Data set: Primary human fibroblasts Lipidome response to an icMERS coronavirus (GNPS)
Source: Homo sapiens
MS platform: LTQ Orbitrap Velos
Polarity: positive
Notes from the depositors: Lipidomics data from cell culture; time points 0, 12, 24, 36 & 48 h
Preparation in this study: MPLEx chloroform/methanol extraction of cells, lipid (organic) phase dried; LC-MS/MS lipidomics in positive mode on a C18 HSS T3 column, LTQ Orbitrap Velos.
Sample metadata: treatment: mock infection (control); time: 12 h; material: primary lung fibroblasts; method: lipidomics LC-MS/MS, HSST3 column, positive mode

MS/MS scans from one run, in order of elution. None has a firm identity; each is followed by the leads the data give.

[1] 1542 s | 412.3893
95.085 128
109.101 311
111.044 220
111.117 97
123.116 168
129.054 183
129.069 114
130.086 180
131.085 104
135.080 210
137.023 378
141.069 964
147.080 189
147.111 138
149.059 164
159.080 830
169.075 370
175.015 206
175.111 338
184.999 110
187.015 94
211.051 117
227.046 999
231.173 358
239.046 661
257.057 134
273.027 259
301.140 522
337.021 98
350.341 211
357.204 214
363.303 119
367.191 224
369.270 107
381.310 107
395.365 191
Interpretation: Neutral losses: NH3 to 395.365. Small ions: 147.111 C6H15N2O2+, 141.069 C11H9+, 131.085 C10H11+, 129.069 C10H9+, 123.116 C9H15+, 111.117 C8H15+, 109.101 C8H13+, 95.085 C7H11+.

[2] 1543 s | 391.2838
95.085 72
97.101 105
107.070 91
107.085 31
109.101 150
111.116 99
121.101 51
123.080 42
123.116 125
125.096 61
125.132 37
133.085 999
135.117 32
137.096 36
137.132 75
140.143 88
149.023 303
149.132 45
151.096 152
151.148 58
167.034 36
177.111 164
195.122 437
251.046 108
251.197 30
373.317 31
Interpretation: Best ion formula, uncertain: C24H39O4+. (p = 0.53).
Annotated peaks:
95.085 C7H11+
97.101 C7H13+
107.070 C4H11O3+
109.101 C8H13+
111.116 C8H15+
121.101 C9H13+
123.080 C8H11O+
123.116 C9H15+
125.096 C8H13O+
137.132 C10H17+
149.023 C8H5O3+
149.132 C11H17+
151.096 C6H15O4+
151.148 C11H19+

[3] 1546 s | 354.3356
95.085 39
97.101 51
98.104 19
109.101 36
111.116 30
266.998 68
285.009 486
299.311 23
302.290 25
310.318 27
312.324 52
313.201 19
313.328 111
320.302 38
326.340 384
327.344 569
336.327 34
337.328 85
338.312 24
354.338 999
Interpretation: Best ion formula, uncertain: C22H44NO2+. This scan alone may not settle the call.

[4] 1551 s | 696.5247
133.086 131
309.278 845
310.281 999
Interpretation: Ion formula C36H74NO11+; adduct and structure open. Some main peaks are unassigned, so the spectrum may be mixed.

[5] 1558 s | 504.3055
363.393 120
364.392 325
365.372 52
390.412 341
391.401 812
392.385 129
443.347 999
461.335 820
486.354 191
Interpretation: Ion formula C23H48NNaO7P+; adduct and structure open. This scan alone may not settle the call.

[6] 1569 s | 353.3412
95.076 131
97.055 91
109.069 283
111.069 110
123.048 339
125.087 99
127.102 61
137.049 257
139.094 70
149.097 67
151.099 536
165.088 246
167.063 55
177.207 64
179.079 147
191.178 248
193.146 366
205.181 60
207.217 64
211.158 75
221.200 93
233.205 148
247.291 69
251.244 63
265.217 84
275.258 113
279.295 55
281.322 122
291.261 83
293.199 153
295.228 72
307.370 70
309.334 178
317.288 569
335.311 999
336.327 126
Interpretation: Ion formula C23H45O2+; adduct and structure open. This scan alone may not settle the call. Some main peaks are unassigned, so the spectrum may be mixed.

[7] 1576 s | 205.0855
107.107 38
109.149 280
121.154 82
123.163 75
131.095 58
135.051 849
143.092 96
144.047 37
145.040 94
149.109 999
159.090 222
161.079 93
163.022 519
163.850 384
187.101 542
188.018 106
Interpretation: Ion formula C12H13O3+; adduct and structure open. This scan alone may not settle the call. Some main peaks are unassigned, so the spectrum may be mixed.

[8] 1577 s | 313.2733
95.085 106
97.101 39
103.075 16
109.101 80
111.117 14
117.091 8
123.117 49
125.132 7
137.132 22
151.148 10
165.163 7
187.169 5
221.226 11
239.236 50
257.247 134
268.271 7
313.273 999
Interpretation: Likely the lipid MG 16:0 (C19H38O4, [M+H-H2O]+). (p = 0.74).
Annotated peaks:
95.085 C7H11+
97.101 C7H13+
103.075 C5H11O2+
109.101 C8H13+
111.117 C8H15+
117.091 C6H13O2+
123.117 C9H15+
125.132 C9H17+
137.132 C10H17+
151.148 C11H19+
165.163 C12H21+
221.226 C16H29+
239.236 C16H31O+
257.247 C16H33O2+
313.273 C19H37O3+ (precursor)

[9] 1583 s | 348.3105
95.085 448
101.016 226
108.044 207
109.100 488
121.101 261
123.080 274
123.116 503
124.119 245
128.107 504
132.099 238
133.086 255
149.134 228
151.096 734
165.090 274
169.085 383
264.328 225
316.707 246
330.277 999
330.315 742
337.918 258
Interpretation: Small ions: 121.101 C9H13+, 95.085 C7H11+.

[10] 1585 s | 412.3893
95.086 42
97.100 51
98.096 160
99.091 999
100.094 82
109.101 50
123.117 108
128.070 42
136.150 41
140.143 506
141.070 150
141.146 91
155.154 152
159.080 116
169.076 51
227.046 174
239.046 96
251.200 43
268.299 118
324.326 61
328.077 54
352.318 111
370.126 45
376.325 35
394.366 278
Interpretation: Ranked ion formulas (unconfirmed): C24H50N3O2+, score 0.15. Small ions: 155.154 C9H19N2+, 141.070 C11H9+, 140.143 C9H18N+, 123.117 C9H15+, 99.091 C5H11N2+, 98.096 C6H12N+, 97.100 C7H13+.

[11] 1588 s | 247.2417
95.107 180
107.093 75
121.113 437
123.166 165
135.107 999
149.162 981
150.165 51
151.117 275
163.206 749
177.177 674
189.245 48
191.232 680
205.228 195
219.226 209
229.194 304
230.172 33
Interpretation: Ion formula C18H31+; adduct and structure open. This scan alone may not settle the call. Some main peaks are unassigned, so the spectrum may be mixed.

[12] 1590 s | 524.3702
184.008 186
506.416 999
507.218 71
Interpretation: Ion formula C26H55NO7P+; adduct and structure open. Some main peaks are unassigned, so the spectrum may be mixed.

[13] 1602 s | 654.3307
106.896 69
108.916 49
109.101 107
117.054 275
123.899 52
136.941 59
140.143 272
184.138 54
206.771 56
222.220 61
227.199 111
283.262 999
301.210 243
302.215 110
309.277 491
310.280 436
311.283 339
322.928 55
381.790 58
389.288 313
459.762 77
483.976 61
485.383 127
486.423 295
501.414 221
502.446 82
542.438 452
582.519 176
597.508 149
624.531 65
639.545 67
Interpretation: Small ions: 140.143 C9H18N+, 117.054 C5H9O3+, 109.101 C8H13+.

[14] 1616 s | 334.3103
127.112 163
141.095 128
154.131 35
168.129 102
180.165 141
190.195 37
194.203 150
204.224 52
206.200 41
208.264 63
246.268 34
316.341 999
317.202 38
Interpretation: Ion formula C22H40NO+; adduct and structure open. This scan alone may not settle the call. Some main peaks are unassigned, so the spectrum may be mixed.

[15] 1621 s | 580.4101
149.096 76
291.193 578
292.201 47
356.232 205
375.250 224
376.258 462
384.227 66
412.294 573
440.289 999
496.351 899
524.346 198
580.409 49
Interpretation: Best ion formula, uncertain: C35H54N3O4+. (p = 0.61).
Annotated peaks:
149.096 C10H13O+
292.201 C16H26N3O2+
356.232 C21H30N3O2+
375.250 C23H35O4+
376.258 C21H34N3O3+
384.227 C22H30N3O3+
412.294 C25H38N3O2+
440.289 C26H38N3O3+
496.351 C30H46N3O3+
524.346 C31H46N3O4+
580.409 C35H54N3O4+ (precursor)
